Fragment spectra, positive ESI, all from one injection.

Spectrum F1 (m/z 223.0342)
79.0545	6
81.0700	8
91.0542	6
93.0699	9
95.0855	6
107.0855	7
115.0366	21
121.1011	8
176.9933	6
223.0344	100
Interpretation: Best ion formula, uncertain: C5H13NaO6P+. This ion alone may not settle the call. Elutes at 563 s.

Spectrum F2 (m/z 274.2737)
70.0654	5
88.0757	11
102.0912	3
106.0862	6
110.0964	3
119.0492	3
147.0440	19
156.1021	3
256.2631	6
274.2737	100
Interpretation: Ion formula C16H36NO2+; adduct and structure open. Elutes at 565 s.
Fragment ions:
256.2631 C16H34NO+
274.2737 C16H36NO2+ precursor

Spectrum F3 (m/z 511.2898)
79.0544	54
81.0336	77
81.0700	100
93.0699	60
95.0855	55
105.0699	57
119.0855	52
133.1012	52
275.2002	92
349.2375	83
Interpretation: Best ion formula, uncertain: C27H43O9+. Elutes at 566 s.
Fragment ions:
79.0544 C6H7+
81.0336 C5H5O+
81.0700 C6H9+
93.0699 C7H9+
95.0855 C7H11+
105.0699 C8H9+
119.0855 C9H11+
133.1012 C10H13+
275.2002 C18H27O2+
349.2375 C21H33O4+

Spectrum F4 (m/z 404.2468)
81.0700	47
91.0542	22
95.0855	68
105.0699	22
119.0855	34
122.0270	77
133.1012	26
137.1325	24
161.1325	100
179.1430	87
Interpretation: C20H38NO5S+; most likely C20H37NO5S as [M+H]+. No structure assigned. Elutes at 566 s.
Fragment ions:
81.0700 C6H9+
91.0542 C7H7+
95.0855 C7H11+
105.0699 C8H9+
119.0855 C9H11+
122.0270 C3H8NO2S+
133.1012 C10H13+
137.1325 C10H17+
161.1325 C12H17+
179.1430 C12H19O+

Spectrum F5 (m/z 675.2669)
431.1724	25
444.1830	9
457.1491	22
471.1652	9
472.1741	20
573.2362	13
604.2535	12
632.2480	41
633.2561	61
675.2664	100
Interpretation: C35H39N4O10+; most likely C35H38N4O10 as [M+H]+. No structure assigned. This scan alone may not settle the call. Elutes at 567 s.
Fragment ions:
431.1724 C24H23N4O4+
444.1830 C30H24N2O2+•
604.2535 C34H38NO9+
633.2561 C33H37N4O9+
675.2664 C35H39N4O10+ precursor

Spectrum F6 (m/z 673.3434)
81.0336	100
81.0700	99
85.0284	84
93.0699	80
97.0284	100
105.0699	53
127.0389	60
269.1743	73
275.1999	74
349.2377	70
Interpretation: Best ion formula, uncertain: C33H53O14+. Elutes at 569 s.
Fragment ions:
81.0336 C5H5O+
81.0700 C6H9+
85.0284 C4H5O2+
93.0699 C7H9+
97.0284 C5H5O2+
105.0699 C8H9+
127.0389 C6H7O3+
269.1743 C15H25O4+
275.1999 C18H27O2+
349.2377 C21H33O4+

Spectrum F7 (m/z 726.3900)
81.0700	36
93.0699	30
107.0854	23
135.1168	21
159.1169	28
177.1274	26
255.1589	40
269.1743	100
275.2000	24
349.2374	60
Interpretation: Best ion formula, uncertain: C33H60NO16+. Elutes at 569 s.
Fragment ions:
81.0700 C6H9+
93.0699 C7H9+
107.0854 C8H11+
135.1168 C10H15+
159.1169 C12H15+
177.1274 C12H17O+
255.1589 C14H23O4+
269.1743 C15H25O4+
275.2000 C18H27O2+
349.2374 C21H33O4+

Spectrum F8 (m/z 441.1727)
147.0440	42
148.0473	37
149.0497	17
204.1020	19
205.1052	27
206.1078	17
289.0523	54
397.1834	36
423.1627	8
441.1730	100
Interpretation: C19H30NaO10+; most likely C19H30O10 as [M+Na]+. No structure assigned. This scan alone may not settle the call. Elutes at 569 s.
Candidates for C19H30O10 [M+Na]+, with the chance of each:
CC(C)C1=CC(OC2OC(COC(=O)CC(=O)O)C(O)C(O)C2O)C(C)(O)CC1 (0.15)
C=CC(C)(O)CCC=C(C)COC1OC(COC(=O)CC(=O)O)C(O)C(O)C1O (in silico) (0.04)
something else (0.81)
Fragment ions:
147.0440 C9H7O2+
289.0523 C9H14NaO9+
397.1834 C18H30NaO8+
423.1627 C19H28NaO9+
441.1730 C19H30NaO10+ precursor

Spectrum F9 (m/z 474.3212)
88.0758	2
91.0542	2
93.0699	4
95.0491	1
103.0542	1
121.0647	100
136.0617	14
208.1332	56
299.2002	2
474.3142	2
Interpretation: By mass alone: 136.0617 C5H6N5+, 121.0647 C8H9O+. Elutes at 571 s.

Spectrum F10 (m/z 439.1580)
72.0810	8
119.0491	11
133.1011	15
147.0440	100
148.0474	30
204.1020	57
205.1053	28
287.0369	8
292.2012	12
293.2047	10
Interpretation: Best ion formula, uncertain: C19H28NaO10+. This scan alone may not settle the call. Elutes at 576 s.

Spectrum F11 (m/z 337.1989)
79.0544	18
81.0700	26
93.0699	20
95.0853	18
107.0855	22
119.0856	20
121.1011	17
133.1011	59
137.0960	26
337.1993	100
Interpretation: Best ion formula, uncertain: C19H29O5+. This scan alone may not settle the call. Elutes at 585 s.
Fragment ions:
79.0544 C6H7+
81.0700 C6H9+
93.0699 C7H9+
95.0853 C7H11+
107.0855 C8H11+
119.0856 C9H11+
121.1011 C9H13+
133.1011 C10H13+
137.0960 C9H13O+
337.1993 C19H29O5+ precursor

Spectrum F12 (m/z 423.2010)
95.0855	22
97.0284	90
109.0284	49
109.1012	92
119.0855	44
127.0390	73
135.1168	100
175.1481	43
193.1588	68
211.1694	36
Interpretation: By mass alone: 135.1168 C10H15+, 127.0390 C6H7O3+, 119.0855 C9H11+, 109.1012 C8H13+, 109.0284 C6H5O2+, 97.0284 C5H5O2+, 95.0855 C7H11+. Elutes at 589 s.

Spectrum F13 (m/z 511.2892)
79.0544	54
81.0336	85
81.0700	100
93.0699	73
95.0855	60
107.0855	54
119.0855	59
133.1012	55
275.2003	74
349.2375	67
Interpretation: Best ion formula, uncertain: C27H43O9+. Elutes at 590 s.
Fragment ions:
79.0544 C6H7+
81.0336 C5H5O+
81.0700 C6H9+
93.0699 C7H9+
95.0855 C7H11+
107.0855 C8H11+
119.0855 C9H11+
133.1012 C10H13+
275.2003 C18H27O2+
349.2375 C21H33O4+

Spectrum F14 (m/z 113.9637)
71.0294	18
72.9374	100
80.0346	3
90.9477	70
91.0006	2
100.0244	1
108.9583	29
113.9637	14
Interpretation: Reads as iron adduct ion (FeC2H4NO+). Elutes at 595 s.

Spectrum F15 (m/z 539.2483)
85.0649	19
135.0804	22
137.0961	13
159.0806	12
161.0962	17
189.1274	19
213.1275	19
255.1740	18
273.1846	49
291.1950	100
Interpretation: C27H39O11+; most likely C27H38O11 as [M+H]+. No structure assigned. Elutes at 597 s.
Fragment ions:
85.0649 C5H9O+
135.0804 C9H11O+
137.0961 C9H13O+
159.0806 C11H11O+
161.0962 C11H13O+
189.1274 C13H17O+
213.1275 C15H17O+
255.1740 C18H23O+
273.1846 C18H25O2+
291.1950 C18H27O3+

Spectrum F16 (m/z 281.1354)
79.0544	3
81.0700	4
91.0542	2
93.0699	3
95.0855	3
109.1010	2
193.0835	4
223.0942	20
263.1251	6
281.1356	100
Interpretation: Best ion formula, uncertain: C13H22NaO5+. Elutes at 598 s.
Fragment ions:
79.0544 C6H7+
81.0700 C6H9+
91.0542 C7H7+
93.0699 C7H9+
95.0855 C7H11+
109.1010 C8H13+
193.0835 C9H14NaO3+
223.0942 C10H16NaO4+
263.1251 C13H20NaO4+
281.1356 C13H22NaO5+ precursor

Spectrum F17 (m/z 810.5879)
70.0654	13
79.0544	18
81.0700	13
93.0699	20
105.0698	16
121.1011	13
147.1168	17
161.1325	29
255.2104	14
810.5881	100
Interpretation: By mass alone: 161.1325 C12H17+, 147.1168 C11H15+, 121.1011 C9H13+, 105.0698 C8H9+, 93.0699 C7H9+, 81.0700 C6H9+, 79.0544 C6H7+, 70.0654 C4H8N+. Commonly read as 70.0654 (proline immonium), though other structures fit. Elutes at 598 s.

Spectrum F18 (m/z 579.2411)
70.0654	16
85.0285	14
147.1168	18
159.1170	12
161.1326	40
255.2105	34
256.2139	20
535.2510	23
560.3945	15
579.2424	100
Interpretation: Neutral losses: CO2 to 535.2510. By mass alone: 161.1326 C12H17+, 159.1170 C12H15+, 147.1168 C11H15+, 85.0285 C4H5O2+, 70.0654 C4H8N+. Commonly read as 70.0654 (proline immonium), though other structures fit. Elutes at 599 s.

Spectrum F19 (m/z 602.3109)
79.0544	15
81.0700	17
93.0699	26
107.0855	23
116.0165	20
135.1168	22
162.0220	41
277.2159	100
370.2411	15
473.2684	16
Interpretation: C28H48N3O9S+; most likely C28H47N3O9S as [M+H]+. No structure assigned. Elutes at 601 s.
Fragment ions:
79.0544 C6H7+
81.0700 C6H9+
93.0699 C7H9+
107.0855 C8H11+
116.0165 C4H6NOS+
135.1168 C10H15+
162.0220 C5H8NO3S+
277.2159 C18H29O2+
370.2411 C20H36NO3S+
473.2684 C23H41N2O6S+

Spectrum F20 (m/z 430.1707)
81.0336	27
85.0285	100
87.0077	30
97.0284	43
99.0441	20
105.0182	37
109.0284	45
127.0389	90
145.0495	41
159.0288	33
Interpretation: Tentatively C=CCc1ccc(OC2OC(COC(=O)CC(=O)O)C(O)C(O)C2O)c(OC)c1 or a related isomer (C19H24O10, [M+NH4]+). Elutes at 604 s.
Candidates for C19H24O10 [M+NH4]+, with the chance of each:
C=CCc1ccc(OC2OC(COC(=O)CC(=O)O)C(O)C(O)C2O)c(OC)c1 (0.26)
something else (0.74)
Fragment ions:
81.0336 C5H5O+
85.0285 C4H5O2+
87.0077 C3H3O3+
97.0284 C5H5O2+
99.0441 C5H7O2+
105.0182 C3H5O4+
109.0284 C6H5O2+
127.0389 C6H7O3+
145.0495 C6H9O4+
159.0288 C6H7O5+

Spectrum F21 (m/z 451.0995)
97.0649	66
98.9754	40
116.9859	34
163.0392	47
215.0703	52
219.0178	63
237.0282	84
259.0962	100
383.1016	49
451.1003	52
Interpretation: Ion formula C19H24KO10+; adduct and structure open. This ion alone may not settle the call. Some main peaks are unassigned, so the spectrum may be mixed. Elutes at 605 s.

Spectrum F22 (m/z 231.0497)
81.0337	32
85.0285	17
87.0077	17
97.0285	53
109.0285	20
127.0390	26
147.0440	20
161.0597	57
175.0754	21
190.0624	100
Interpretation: Best ion formula, uncertain: C9H11O7+. Elutes at 605 s.

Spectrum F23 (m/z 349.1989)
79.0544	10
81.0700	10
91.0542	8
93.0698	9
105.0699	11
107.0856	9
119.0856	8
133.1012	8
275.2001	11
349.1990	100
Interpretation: C18H30NaO5+; most likely C18H30O5 as [M+Na]+. No structure assigned. Elutes at 607 s.
Fragment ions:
79.0544 C6H7+
81.0700 C6H9+
91.0542 C7H7+
93.0698 C7H9+
105.0699 C8H9+
107.0856 C8H11+
119.0856 C9H11+
133.1012 C10H13+
275.2001 C18H27O2+
349.1990 C18H30NaO5+ precursor

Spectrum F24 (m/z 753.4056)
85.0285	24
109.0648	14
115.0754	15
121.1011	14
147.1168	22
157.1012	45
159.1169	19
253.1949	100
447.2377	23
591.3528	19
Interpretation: C39H61O14+; most likely C39H60O14 as [M+H]+. No structure assigned. Elutes at 608 s.
Fragment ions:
85.0285 C4H5O2+
109.0648 C7H9O+
115.0754 C6H11O2+
121.1011 C9H13+
147.1168 C11H15+
157.1012 C12H13+
159.1169 C12H15+
253.1949 C19H25+
447.2377 C25H35O7+
591.3528 C33H51O9+

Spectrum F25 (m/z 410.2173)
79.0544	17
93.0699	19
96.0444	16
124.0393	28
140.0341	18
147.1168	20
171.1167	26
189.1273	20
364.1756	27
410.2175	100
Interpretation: Candidate ion formulas, none certain: C21H32NO7+, score 0.86. If C21H32NO7+: peaks explained: 364.1756 C19H26NO6+, 189.1273 C13H17O+, 171.1167 C13H15+, 147.1168 C11H15+, 93.0699 C7H9+, 79.0544 C6H7+. Neutral losses: C2H6O to 364.1756. Elutes at 611 s.

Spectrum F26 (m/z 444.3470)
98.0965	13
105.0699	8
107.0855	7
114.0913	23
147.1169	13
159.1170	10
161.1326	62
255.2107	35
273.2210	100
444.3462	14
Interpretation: Tentatively CC1CCC2(OC3CC4C5CCC6CC(O)CCC6(C)C5CCC4(C)C3C2C)N(C=O)C1 or a related isomer (C28H45NO3, [M+H]+). Elutes at 614 s.
Candidates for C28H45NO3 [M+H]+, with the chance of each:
CC1CCC2(OC3CC4C5CCC6CC(O)CCC6(C)C5CCC4(C)C3C2C)N(C=O)C1 (0.30)
CC1CCC2(NC1)OC1CC3C4CCC5CC(OC=O)CCC5(C)C4CCC3(C)C1C2C (in silico) (0.05)
something else (0.65)
Fragment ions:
98.0965 C6H12N+
105.0699 C8H9+
107.0855 C8H11+
114.0913 C6H12NO+
147.1169 C11H15+
159.1170 C12H15+
161.1326 C12H17+
255.2107 C19H27+
273.2210 C19H29O+
444.3462 C28H46NO3+ precursor

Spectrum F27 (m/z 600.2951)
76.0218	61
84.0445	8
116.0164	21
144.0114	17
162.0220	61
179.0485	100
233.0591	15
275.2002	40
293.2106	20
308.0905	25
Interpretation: Best ion formula, uncertain: C28H46N3O9S+. Elutes at 614 s.
Fragment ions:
76.0218 C2H6NS+
84.0445 C4H6NO+
116.0164 C4H6NOS+
144.0114 C5H6NO2S+
162.0220 C5H8NO3S+
275.2002 C18H27O2+
293.2106 C18H29O3+

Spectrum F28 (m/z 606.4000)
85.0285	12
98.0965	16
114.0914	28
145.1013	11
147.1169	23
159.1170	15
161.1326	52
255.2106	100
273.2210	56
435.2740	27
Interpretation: C34H56NO8+; most likely C34H55NO8 as [M+H]+. No structure assigned. Elutes at 614 s.
Candidates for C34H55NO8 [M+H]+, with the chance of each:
CC1CCC2(OC3CC4C5CCC6CC(OC7OC(CO)C(O)C(O)C7O)CCC6(C)C5CCC4(C)C3C2C)N(C=O)C1 (in silico) (0.12)
CC(CCC1(C#N)OC2CC3C4CCC5CC(O)CCC5(C)C4CCC3(C)C2C1C)COC1OC(CO)C(O)C(O)C1O (0.09)
CC1CCC2(OC3CC4C5CCC6CC(O)CCC6(C)C5CCC4(C)C3C2C)C(=NC2OC(CO)C(O)C(O)C2O)OC1 (0.04)
something else (0.75)
Fragment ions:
85.0285 C4H5O2+
98.0965 C6H12N+
114.0914 C6H12NO+
145.1013 C11H13+
147.1169 C11H15+
159.1170 C12H15+
161.1326 C12H17+
255.2106 C19H27+
273.2210 C19H29O+
435.2740 C25H39O6+

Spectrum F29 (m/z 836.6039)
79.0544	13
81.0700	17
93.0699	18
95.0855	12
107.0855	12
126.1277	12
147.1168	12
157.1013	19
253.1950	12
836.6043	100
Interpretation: By mass alone: 157.1013 C12H13+, 147.1168 C11H15+, 126.1277 C8H16N+, 107.0855 C8H11+, 95.0855 C7H11+, 93.0699 C7H9+, 81.0700 C6H9+, 79.0544 C6H7+. Elutes at 614 s.

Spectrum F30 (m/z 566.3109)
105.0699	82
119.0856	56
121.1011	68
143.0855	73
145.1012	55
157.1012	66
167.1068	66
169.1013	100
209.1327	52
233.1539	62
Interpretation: Candidate ion formulas, none certain: C33H44NO7+, score 0.79. If C33H44NO7+: peaks explained: 233.1539 C15H21O2+, 209.1327 C16H17+, 169.1013 C13H13+, 167.1068 C10H15O2+, 157.1012 C12H13+, 145.1012 C11H13+, 143.0855 C11H11+, 121.1011 C9H13+, 119.0856 C9H11+, 105.0699 C8H9+. Elutes at 615 s.

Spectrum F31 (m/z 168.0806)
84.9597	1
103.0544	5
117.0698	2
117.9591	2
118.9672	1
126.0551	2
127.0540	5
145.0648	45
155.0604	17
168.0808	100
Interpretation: Best ion formula, uncertain: C12H10N+. This ion alone may not settle the call. Elutes at 619 s.

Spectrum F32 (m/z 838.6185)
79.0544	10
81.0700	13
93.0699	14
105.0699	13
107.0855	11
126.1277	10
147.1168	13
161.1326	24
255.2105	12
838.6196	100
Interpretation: By mass alone: 161.1326 C12H17+, 147.1168 C11H15+, 126.1277 C8H16N+, 107.0855 C8H11+, 105.0699 C8H9+, 93.0699 C7H9+, 81.0700 C6H9+, 79.0544 C6H7+. Elutes at 620 s.

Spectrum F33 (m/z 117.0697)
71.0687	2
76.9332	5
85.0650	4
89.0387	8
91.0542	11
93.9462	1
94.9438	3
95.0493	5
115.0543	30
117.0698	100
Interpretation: Ion formula C9H9+; adduct and structure open. Elutes at 620 s.

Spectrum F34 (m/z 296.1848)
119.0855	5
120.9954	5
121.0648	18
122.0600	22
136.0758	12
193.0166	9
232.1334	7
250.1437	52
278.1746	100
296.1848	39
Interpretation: Best ion formula, uncertain: C16H26NO4+. The call may need more than this one scan. Elutes at 621 s.
Fragment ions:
119.0855 C9H11+
121.0648 C8H9O+
232.1334 C14H18NO2+
250.1437 C14H20NO3+
278.1746 C16H24NO3+
296.1848 C16H26NO4+ precursor

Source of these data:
Organism or sample type: Solanum lycopersicum
Acquired on: Q Exactive
Method: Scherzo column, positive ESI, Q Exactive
Extract: methanol-water (1:1)
Material: Leaves
Study: Tomato Endophyte Positive Mode
Repository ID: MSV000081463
